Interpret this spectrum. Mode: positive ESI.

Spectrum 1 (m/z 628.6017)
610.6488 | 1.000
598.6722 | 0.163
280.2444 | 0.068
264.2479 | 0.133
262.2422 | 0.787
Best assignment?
Ion formula C42H78NO2+; adduct and structure open. A better scan would help confirm this. Much of the strong signal is not assigned to this ion. Observed at 62.2 min.

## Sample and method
Sample origin: Homo sapiens
Mass spectrometer: LTQ Orbitrap Velos
Sample: material: Calu-3 2B4 cells; method: lipidomics, positive mode; time: 24 hours; treatment: MERS-CoV delta35 mutant infection
Dataset: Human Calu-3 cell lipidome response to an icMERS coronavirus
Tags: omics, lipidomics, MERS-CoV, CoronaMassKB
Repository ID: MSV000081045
